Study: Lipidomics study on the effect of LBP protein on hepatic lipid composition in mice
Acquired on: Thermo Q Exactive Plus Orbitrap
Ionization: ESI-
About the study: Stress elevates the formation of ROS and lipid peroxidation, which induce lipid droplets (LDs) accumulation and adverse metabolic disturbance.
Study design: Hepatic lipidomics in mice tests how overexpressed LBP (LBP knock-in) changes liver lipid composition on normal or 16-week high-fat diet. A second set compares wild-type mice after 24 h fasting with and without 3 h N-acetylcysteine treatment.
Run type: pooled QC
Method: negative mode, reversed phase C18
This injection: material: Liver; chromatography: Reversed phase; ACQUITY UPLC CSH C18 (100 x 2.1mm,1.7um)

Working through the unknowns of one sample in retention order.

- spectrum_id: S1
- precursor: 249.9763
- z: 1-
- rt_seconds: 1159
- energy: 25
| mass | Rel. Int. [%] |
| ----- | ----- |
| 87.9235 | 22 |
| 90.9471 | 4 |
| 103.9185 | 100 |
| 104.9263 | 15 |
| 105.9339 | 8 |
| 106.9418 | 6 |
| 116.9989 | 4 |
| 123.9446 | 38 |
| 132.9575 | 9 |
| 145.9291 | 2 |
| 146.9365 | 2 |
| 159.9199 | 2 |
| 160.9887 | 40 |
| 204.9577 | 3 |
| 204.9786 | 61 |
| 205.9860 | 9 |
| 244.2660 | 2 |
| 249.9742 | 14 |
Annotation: Reads as inorganic or metal-containing ion.

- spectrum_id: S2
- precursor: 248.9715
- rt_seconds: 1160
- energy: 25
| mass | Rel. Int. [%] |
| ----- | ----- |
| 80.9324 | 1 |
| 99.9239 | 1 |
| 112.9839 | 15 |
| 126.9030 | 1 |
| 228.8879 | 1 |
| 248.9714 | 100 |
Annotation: Reads as inorganic or metal-containing ion.

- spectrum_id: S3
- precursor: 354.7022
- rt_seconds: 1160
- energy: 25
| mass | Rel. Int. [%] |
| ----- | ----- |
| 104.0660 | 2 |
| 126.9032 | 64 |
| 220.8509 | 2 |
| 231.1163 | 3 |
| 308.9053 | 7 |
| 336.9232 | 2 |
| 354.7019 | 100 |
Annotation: Reads as inorganic or metal-containing ion.

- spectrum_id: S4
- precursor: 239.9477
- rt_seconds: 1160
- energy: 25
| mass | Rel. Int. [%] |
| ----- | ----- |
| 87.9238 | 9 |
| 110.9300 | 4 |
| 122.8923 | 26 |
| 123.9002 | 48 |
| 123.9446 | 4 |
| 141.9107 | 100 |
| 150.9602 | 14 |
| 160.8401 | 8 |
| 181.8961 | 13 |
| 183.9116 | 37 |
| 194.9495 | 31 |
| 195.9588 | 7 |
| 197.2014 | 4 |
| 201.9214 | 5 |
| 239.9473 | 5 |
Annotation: Reads as inorganic or metal-containing ion.

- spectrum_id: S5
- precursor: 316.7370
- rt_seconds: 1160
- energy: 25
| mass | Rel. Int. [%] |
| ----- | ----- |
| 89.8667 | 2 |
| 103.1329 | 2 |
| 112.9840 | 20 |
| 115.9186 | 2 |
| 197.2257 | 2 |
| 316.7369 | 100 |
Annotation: Reads as inorganic or metal-containing ion. The spectrum may be mixed.

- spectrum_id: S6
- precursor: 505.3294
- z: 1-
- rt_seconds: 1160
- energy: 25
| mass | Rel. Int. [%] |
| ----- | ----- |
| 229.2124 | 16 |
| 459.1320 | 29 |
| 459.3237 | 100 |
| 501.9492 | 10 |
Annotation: Ion formula probably C33H45O4-. Likely class: Prenol lipids.
Fragment ions: 459.3237 C32H43O2- (loss of CH2O2)

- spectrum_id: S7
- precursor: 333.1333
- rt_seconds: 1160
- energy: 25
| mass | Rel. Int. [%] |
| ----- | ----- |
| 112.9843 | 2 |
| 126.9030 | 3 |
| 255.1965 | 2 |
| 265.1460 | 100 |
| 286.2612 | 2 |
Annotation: [M-H+HCOONa]- of C12H26O4S; probably Dodecyl sulfate, CCCCCCCCCCCCOS(=O)(=O)O or a near isomer. Another ion of the same compound would help confirm this.
Fragment ions: 265.1460 C12H25O4S- (loss of CHNaO2)

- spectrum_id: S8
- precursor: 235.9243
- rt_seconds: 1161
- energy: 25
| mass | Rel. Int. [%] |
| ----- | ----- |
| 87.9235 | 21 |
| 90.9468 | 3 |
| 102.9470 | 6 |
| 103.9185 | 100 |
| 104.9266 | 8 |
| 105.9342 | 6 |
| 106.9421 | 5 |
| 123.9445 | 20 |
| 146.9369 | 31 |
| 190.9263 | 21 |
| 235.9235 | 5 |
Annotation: Reads as inorganic or metal-containing ion.

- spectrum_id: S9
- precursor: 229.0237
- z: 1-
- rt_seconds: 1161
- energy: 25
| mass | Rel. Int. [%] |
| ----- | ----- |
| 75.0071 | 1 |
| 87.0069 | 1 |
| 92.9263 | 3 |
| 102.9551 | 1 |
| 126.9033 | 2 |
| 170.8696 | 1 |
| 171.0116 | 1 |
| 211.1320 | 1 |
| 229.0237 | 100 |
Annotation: Reads as inorganic or metal-containing ion.

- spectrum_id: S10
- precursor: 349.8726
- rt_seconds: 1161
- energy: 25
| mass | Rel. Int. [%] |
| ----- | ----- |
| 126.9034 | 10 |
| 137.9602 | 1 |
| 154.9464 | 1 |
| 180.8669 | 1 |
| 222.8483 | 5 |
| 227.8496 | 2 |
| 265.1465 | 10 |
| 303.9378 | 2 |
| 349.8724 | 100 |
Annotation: Reads as inorganic or metal-containing ion.

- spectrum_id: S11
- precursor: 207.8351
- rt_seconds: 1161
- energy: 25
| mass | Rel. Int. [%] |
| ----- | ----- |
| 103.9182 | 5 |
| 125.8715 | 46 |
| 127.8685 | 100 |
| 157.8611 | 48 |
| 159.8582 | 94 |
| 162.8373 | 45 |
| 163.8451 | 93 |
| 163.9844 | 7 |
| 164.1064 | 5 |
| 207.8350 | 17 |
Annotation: Reads as inorganic or metal-containing ion.

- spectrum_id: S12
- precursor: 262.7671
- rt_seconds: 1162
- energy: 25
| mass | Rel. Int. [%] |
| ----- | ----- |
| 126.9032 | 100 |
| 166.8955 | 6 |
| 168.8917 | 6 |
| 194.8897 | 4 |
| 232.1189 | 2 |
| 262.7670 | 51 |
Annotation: Reads as inorganic or metal-containing ion.

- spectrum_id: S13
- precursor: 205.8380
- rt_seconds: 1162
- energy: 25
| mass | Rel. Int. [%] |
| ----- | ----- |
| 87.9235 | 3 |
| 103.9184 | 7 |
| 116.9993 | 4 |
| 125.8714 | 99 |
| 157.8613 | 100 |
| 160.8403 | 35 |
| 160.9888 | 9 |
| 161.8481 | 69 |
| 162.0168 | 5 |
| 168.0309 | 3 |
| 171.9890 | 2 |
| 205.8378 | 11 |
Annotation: Reads as inorganic or metal-containing ion.

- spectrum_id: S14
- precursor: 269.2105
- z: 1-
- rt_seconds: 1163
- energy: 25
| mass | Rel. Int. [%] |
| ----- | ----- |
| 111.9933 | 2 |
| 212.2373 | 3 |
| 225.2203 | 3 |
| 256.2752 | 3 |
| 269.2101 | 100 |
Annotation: The ion is C16H29O3-.

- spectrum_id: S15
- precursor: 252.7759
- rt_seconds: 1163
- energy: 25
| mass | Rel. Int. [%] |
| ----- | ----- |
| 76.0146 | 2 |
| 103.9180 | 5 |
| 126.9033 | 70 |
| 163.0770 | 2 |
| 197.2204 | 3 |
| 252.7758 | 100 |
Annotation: Reads as inorganic or metal-containing ion.

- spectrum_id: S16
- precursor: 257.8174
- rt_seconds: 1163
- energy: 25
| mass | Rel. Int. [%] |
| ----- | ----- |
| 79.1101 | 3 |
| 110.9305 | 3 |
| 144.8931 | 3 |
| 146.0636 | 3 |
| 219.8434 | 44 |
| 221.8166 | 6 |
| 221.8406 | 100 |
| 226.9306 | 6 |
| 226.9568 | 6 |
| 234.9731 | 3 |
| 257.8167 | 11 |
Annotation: Reads as inorganic or metal-containing ion. This scan alone may not settle the call.

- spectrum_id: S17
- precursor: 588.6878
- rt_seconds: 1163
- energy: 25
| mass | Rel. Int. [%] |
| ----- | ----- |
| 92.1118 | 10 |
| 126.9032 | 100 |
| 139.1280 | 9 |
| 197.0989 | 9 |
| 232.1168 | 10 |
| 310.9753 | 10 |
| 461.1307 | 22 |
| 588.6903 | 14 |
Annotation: Reads as inorganic or metal-containing ion. This scan alone may not settle the call.

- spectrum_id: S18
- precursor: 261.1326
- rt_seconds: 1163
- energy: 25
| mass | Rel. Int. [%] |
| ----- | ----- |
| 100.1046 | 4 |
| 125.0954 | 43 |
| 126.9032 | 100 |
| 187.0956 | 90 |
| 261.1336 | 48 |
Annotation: Ion formula probably C12H21O6-. May be an in-source fragment. The spectrum may be mixed.
Fragment ions: 125.0954 C8H13O-; 187.0956 C9H15O4- (loss of C3H6O2); 261.1336 C12H21O6- (precursor)

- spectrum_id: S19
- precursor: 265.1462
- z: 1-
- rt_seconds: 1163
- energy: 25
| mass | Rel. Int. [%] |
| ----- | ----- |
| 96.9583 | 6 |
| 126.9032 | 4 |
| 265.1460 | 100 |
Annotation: Reads as inorganic or metal-containing ion.
